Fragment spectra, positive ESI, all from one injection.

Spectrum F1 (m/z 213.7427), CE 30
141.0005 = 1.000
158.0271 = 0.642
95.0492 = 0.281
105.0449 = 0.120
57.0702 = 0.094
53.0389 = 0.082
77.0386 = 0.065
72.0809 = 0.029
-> No confident formula. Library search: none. The spectrum may be mixed. Observed at 2.7 min.

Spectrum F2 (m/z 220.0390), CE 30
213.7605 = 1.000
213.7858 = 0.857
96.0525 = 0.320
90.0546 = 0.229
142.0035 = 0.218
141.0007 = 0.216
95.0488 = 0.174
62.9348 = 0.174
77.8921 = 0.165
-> Fragments with one fitting formula: 90.0546 C3H8NO2+. No confident formula. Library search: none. Observed at 3.1 min.

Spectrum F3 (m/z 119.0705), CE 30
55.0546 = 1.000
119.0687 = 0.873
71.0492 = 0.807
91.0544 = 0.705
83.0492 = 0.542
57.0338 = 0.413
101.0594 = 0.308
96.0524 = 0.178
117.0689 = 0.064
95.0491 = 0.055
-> Neutral losses: H2O to 101.0594, 2 H2O to 83.0492, CH2O2 + H2O to 55.0546. Fragments with one fitting formula: 101.0594 C5H9O2+, 71.0492 C4H7O+, 57.0338 C3H5O+, 55.0546 C4H7+. No confident formula. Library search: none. Observed at 4.0 min.

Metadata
Organism: Arabidopsis thaliana
Instrument: Thermo Q Exactive HF hybrid Orbitrap
Material: plant tissue
Method: HILIC amide, positive mode
Dataset: Arabidopsis Nit1 knockout metabolomics
